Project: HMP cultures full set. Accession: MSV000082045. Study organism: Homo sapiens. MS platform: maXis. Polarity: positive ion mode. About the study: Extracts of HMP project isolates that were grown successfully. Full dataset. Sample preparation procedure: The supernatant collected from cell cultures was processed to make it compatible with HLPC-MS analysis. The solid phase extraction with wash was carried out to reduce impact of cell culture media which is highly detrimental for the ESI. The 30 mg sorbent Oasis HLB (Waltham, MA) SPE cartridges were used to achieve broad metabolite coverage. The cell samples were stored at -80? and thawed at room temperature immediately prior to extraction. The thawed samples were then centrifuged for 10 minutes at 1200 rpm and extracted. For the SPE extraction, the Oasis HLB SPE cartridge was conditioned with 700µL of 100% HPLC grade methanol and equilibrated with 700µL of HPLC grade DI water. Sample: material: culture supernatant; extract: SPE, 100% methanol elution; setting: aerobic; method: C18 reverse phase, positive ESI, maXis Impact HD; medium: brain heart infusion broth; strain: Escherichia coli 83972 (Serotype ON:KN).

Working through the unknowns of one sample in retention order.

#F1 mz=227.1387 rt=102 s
+++ over 50%	227.140 [C11H19N2O3+ precursor]
++ 10 to 50%	86.059 [C4H8NO+], 86.096 [C5H12N+]
+ up to 10%	170.068 [C7H10N2O3+•], 199.144 [C10H19N2O2+ loss of CO], 114.051, 114.090 [C6H12NO+], 153.141, 136.113, 118.120, 84.080 [C5H10N+], 200.153, 183.112 [C9H15N2O2+ loss of C2H4O], 84.043 [C4H6NO+], 120.120, 116.063 [C9H8+•], 171.151, 127.053 [C10H7+], 130.073, 128.091, 163.021, 182.118 [C10H16NO2+ loss of CH3NO]
ID: Tentatively cyclo(L-Leu-L-4-Hyp), CC(C)CC1NC(=O)C2CC(O)CN2C1=O or a related isomer (C11H18N2O3, [M+H]+). Class: Carboxylic acids and derivatives. Estimated probability 0.61.
Ranked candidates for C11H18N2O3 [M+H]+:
  8% CCC(C)C1NC(=O)C2CC(O)CN2C1=O
  6% cyclo(L-Leu-L-4-Hyp), CC(C)CC1NC(=O)C2CC(O)CN2C1=O
  86% other

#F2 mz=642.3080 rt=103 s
+++ over 50%	642.310 [C27H44N7O11+ precursor]
++ 10 to 50%	169.133 [C9H17N2O+], 426.200 [C18H28N5O7+], 217.116, 369.174, 127.086 [C6H11N2O+], 155.081 [C7H11N2O2+], 341.184, 274.137, 256.128, 224.103 [C10H14N3O3+]
+ up to 10%	470.263, 197.128 [C10H17N2O2+], 270.107, 398.204, 254.148, 323.171, 527.282 [C23H39N6O8+], 624.306, 173.057 [C7H5N6+], 427.207 [C20H31N2O8+], 408.185
ID: Likely formula C27H43N7O11 ([M+H]+, ion C27H44N7O11+). Estimated probability 0.78.

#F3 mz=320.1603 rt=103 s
+++ over 50%	320.159 [C16H22N3O4+ precursor], 155.081 [C7H11N2O2+], 120.081 [C8H10N+]
++ 10 to 50%	171.101 [C9H15O3+], 84.080 [C5H10N+], 199.118, 129.101, 84.044 [C4H6NO+], 173.092 [C7H13N2O3+], 223.110 [C14H13N3+•], 256.132, 181.095 [C9H13N2O2+], 86.097 [C5H12N+], 227.128 [C12H19O4+ loss of C4H3N3], 286.161, 166.090, 244.164, 175.084, 287.168, 318.166, 254.153, 173.127 [C8H17N2O2+]
ID: Likely formula C16H21N3O4 ([M+H]+, ion C16H22N3O4+). A better scan would help confirm this. Estimated probability 0.75.
Ranked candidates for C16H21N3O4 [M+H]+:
  10% Phe-Pro-Gly, NC(Cc1ccccc1)C(=O)N1CCCC1C(=O)NCC(=O)O
  90% other

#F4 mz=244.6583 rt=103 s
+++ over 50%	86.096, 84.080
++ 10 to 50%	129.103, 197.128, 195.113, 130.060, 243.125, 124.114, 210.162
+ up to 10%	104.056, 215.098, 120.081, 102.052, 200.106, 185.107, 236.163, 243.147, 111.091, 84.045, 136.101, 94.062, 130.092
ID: Not annotated.

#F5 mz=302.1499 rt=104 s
+++ over 50%	302.150 [C16H20N3O3+ precursor], 86.097 [C5H12N+], 205.096 [C11H13N2O2+ loss of C5H7NO]
++ 10 to 50%	185.131 [C14H17+], 146.059 [C9H8NO+], 157.134, 84.043 [C4H6NO+], 101.069, 132.106, 188.067, 225.121 [C11H17N2O3+ loss of C5H3N], 213.092, 102.055 [C4H8NO2+], 143.117 [C7H15N2O+], 202.115, 113.070 [C5H9N2O+], 129.099, 210.094, 255.131, 263.823, 84.083, 118.069
ID: Best ion formula, uncertain: C16H20N3O3+. Estimated probability 0.60.
Ranked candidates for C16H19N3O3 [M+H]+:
  10% prolyltryptophan, O=C(O)C(Cc1c[nH]c2ccccc12)NC(=O)C1CCCN1
  90% other

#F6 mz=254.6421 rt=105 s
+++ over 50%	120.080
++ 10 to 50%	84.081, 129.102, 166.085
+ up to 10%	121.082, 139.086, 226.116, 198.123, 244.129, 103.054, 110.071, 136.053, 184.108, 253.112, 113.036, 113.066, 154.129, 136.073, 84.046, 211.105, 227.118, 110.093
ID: No annotation.

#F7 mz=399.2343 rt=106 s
+++ over 50%	399.235 [C17H31N6O5+ precursor]
++ 10 to 50%	286.151 [C11H20N5O4+]
+ up to 10%	86.096 [C5H12N+], 268.139 [C11H18N5O3+], 209.092 [C10H13N2O3+], 115.086 [C5H11N2O+], 181.097 [C9H13N2O2+], 84.042, 129.067 [C5H9N2O2+], 287.157, 112.087 [C5H10N3+], 113.071 [C5H9N2O+], 229.155 [C11H21N2O3+], 251.114 [C11H15N4O3+], 227.103 [C10H15N2O4+], 269.126, 271.176 [C12H23N4O3+], 116.070 [C5H10NO2+], 175.119 [C6H15N4O2+], 382.189, 84.080 [C5H10N+], 182.106
ID: Likely formula C17H30N6O5 ([M+H]+, ion C17H31N6O5+). Estimated probability 0.74.

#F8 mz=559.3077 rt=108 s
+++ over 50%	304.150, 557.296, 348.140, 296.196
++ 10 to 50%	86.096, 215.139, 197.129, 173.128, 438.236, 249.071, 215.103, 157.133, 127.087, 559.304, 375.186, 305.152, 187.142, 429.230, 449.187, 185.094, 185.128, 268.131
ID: Fragments with one fitting formula: 86.096 C5H12N+. Often a marker: 86.096 (leucine or isoleucine immonium); isomers are possible.

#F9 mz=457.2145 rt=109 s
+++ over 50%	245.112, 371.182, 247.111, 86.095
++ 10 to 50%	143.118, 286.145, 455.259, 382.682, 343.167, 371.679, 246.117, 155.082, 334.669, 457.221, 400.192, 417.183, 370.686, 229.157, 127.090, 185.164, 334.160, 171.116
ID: Fragments with one fitting formula: 171.116 C13H15+, 86.095 C5H12N+. Often a marker: 86.095 (leucine or isoleucine immonium); isomers are possible.

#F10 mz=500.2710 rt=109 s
+++ over 50%	500.270 [C22H38N5O8+ precursor]
++ 10 to 50%	129.101, 84.080 [C5H10N+], 260.194, 155.082 [C7H11N2O2+], 345.177 [C14H25N4O6+]
+ up to 10%	86.097 [C5H12N+], 127.087 [C6H11N2O+], 173.093 [C10H11N3+•], 497.269, 171.077 [C10H9N3+•], 222.123 [C11H16N3O2+], 482.256 [C22H36N5O7+ loss of H2O], 130.105, 244.127 [C10H18N3O4+], 230.113 [C9H16N3O4+], 498.269, 84.045 [C4H6NO+], 302.168 [C8H24N5O7+], 102.056 [C4H8NO2+], 387.186 [C16H27N4O7+], 167.079
ID: Best ion formula, uncertain: C22H38N5O8+. Estimated probability 0.58.

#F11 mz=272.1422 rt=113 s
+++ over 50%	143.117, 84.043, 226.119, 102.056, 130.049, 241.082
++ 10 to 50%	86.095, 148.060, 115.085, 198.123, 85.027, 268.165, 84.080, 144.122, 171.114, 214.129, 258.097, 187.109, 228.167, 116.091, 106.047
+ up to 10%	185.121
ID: Fragments with one fitting formula: 115.085 C5H11N2O+, 86.095 C5H12N+, 84.080 C5H10N+. Often a marker: 86.095 (leucine or isoleucine immonium), 84.080 (lysine or pipecolate immonium); isomers are possible.

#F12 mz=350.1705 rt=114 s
+++ over 50%	185.092 [C8H13N2O3+], 350.171 [C17H24N3O5+ precursor]
++ 10 to 50%	253.120 [C15H15N3O+•], 157.098 [C7H13N2O2+], 237.128, 143.118 [C7H15N2O+], 120.080 [C8H10N+], 86.097 [C5H12N+], 171.112 [C8H15N2O2+], 166.087 [C9H12NO2+], 253.153 [C13H21N2O3+ loss of C4H3NO2], 348.151, 186.095
+ up to 10%	203.100, 136.079, 182.084, 227.112, 119.049 [C8H7O+], 144.118, 84.081 [C5H10N+], 121.078, 347.110
ID: Likely formula C17H23N3O5 ([M+H]+, ion C17H24N3O5+). Estimated probability 0.80.
Ranked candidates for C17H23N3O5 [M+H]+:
  5% Pro-Ser-Phe, O=C(O)C(Cc1ccccc1)NC(=O)C(CO)NC(=O)C1CCCN1
  5% CC(NC(=O)C1CC(O)CN1)C(=O)NC(Cc1ccccc1)C(=O)O (in silico)
  90% other

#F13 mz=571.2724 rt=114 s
+++ over 50%	187.107 [C8H15N2O3+]
++ 10 to 50%	367.163, 268.092 [C11H14N3O5+], 286.103 [C11H16N3O6+], 385.173, 185.057 [C8H5N6+]
+ up to 10%	371.179, 339.164, 357.177, 188.108, 240.099, 368.167, 386.174, 286.174, 155.078, 86.095, 210.088, 258.106, 171.075, 457.211, 86.061, 129.103
ID: Likely formula C24H38N6O10 ([M+H]+, ion C24H39N6O10+). Estimated probability 0.80.

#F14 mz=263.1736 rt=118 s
+++ over 50%	86.095 [C5H12N+], 157.135, 120.079, 244.164, 116.071 [C5H10NO2+]
++ 10 to 50%	129.103, 84.082 [C5H10N+], 130.087 [C6H12NO2+], 147.112 [C6H15N2O2+], 126.054 [C6H8NO2+], 90.057, 86.060 [C4H8NO+], 171.122, 136.073, 200.122, 183.149 [C10H19N2O+ loss of C5H4O]
+ up to 10%	185.127 [C9H17N2O2+ loss of C6H6], 176.106 [C11H14NO+ loss of C4H9NO], 153.104, 159.079 [C11H11O+], 213.115, 133.080
ID: Best ion formula, uncertain: C15H23N2O2+. A better scan would help confirm this. Estimated probability 0.60.

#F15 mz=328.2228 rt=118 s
+++ over 50%	116.071 [C5H10NO2+], 185.163 [C10H21N2O+], 86.096 [C5H12N+]
++ 10 to 50%	183.148 [C10H19N2O+], 211.143 [C11H19N2O2+], 213.158 [C11H21N2O2+], 229.155 [C11H21N2O3+ loss of C5H9NO], 212.147
+ up to 10%	184.150, 117.073, 186.170, 151.051 [C7H7N2O2+], 326.205, 179.043 [C8H7N2O3+], 211.111, 84.079 [C5H10N+], 110.071 [C5H8N3+], 84.042, 209.097, 310.099, 120.082, 87.100
ID: Tentatively Ile-Val-Pro, CCC(C)C(N)C(=O)NC(C(=O)N1CCCC1C(=O)O)C(C)C or a related isomer (C16H29N3O4, [M+H]+). Class: Carboxylic acids and derivatives. Estimated probability 0.52.
Ranked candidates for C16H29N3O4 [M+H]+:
  29% Val-Leu-Pro, CC(C)CC(NC(=O)C(N)C(C)C)C(=O)N1CCCC1C(=O)O
  15% Val-Ile-Pro, CCC(C)C(NC(=O)C(N)C(C)C)C(=O)N1CCCC1C(=O)O
  3% Ile-Val-Pro, CCC(C)C(N)C(=O)NC(C(=O)N1CCCC1C(=O)O)C(C)C
  3% Leu-Val-Pro, CC(C)CC(N)C(=O)NC(C(=O)N1CCCC1C(=O)O)C(C)C
  50% other

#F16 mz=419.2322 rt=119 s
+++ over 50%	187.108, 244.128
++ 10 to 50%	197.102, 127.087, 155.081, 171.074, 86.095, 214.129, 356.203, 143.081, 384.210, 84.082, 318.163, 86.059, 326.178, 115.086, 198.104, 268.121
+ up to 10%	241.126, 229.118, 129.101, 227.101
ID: Fragments with one fitting formula: 127.087 C6H11N2O+, 115.086 C5H11N2O+, 86.095 C5H12N+, 86.059 C4H8NO+. Often a marker: 86.095 (leucine or isoleucine immonium); isomers are possible.

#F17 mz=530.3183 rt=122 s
+++ over 50%	288.191 [C13H26N3O4+], 86.096 [C5H12N+], 357.176 [C15H25N4O6+]
++ 10 to 50%	171.112 [C8H15N2O2+], 187.107 [C8H15N2O3+], 175.109 [C7H15N2O3+], 289.196, 155.082 [C7H11N2O2+], 129.103, 401.185, 358.181
+ up to 10%	247.112 [C18H15O+], 127.087 [C6H11N2O+], 244.129 [C10H18N3O4+], 118.084, 86.059 [C4H8NO+], 302.167 [C8H24N5O7+], 143.121, 171.077 [C7H11N2O3+], 143.082 [C6H11N2O2+], 527.271, 87.099
ID: Best ion formula, uncertain: C24H44N5O8+. Estimated probability 0.51.

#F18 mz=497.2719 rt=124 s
+++ over 50%	230.113 [C9H16N3O4+]
++ 10 to 50%	155.081 [C7H11N2O2+], 127.086 [C6H11N2O+], 497.269 [C22H37N6O7+ precursor], 86.096 [C5H12N+], 231.117
+ up to 10%	240.170 [C12H22N3O2+], 268.163, 213.086, 129.103, 120.078, 136.074, 316.174, 84.082, 86.059, 343.201, 358.175, 171.068, 272.162, 128.090, 314.173, 222.159
ID: Tentatively CCC(C)C(NC(=O)C1CCCN1C(=O)CN)C(=O)N1CCCC1C(=O)NC(CC(N)=O)C(=O)O or a related isomer (C22H36N6O7, [M+H]+). Class: Polypeptides. Estimated probability 0.52.
Ranked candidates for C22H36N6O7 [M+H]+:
  30% CCC(C)C(NC(=O)C1CCCN1C(=O)CN)C(=O)N1CCCC1C(=O)NC(CC(N)=O)C(=O)O
  10% CC(C)CC(NC(=O)C1CCCN1C(=O)CN)C(=O)N1CCCC1C(=O)NC(CC(N)=O)C(=O)O (in silico)
  60% other

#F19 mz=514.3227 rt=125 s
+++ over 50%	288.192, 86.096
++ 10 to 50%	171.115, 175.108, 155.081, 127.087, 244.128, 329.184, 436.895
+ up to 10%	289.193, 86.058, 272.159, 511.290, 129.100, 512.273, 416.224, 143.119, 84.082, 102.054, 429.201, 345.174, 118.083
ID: Fragments with one fitting formula: 127.087 C6H11N2O+, 102.054 C4H8NO2+, 86.096 C5H12N+, 84.082 C5H10N+. Often a marker: 86.096 (leucine or isoleucine immonium); isomers are possible.

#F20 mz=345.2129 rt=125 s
+++ over 50%	214.118 [C9H16N3O3+], 186.123 [C8H16N3O2+], 86.096 [C5H12N+]
++ 10 to 50%	132.102 [C6H14NO2+], 129.102, 231.169 [C11H23N2O3+], 110.071 [C5H8N3+], 115.049 [C4H7N2O2+], 84.082 [C5H10N+], 187.107 [C8H15N2O3+], 87.054 [C3H7N2O+], 86.062, 120.067, 120.083
+ up to 10%	171.073, 201.119, 258.154, 142.087, 343.217, 215.099, 163.074, 345.217
ID: Best ion formula, uncertain: C15H29N4O5+. Estimated probability 0.84.
Ranked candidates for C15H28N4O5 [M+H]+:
  8% Asn-Val-Leu, CC(C)CC(NC(=O)C(NC(=O)C(N)CC(N)=O)C(C)C)C(=O)O
  5% Asn-Val-Ile, CCC(C)C(NC(=O)C(NC(=O)C(N)CC(N)=O)C(C)C)C(=O)O
  4% CC(C)CC(NC(=O)C(NC(=O)CNC(=O)CN)C(C)C)C(=O)O (in silico)
  3% CCC(C)C(NC(=O)C(NC(=O)CNC(=O)CN)C(C)C)C(=O)O (in silico)
  80% other

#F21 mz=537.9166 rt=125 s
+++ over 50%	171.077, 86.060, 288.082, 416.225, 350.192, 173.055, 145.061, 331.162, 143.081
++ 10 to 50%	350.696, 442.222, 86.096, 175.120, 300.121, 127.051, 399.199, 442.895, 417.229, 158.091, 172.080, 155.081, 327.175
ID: Fragments with one fitting formula: 86.096 C5H12N+, 86.060 C4H8NO+. Often a marker: 86.096 (leucine or isoleucine immonium); isomers are possible.

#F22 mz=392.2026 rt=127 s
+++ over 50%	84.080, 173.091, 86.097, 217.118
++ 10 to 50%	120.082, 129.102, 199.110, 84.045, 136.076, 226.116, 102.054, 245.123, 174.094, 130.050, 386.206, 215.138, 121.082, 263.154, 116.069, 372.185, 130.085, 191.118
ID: Fragments with one fitting formula: 136.076 C8H10NO+, 130.050 C5H8NO3+, 116.069 C5H10NO2+, 102.054 C4H8NO2+, 86.097 C5H12N+, 84.080 C5H10N+, 84.045 C4H6NO+. Often a marker: 136.076 (tyrosine immonium), 86.097 (leucine or isoleucine immonium), 84.080 (lysine or pipecolate immonium); isomers are possible.
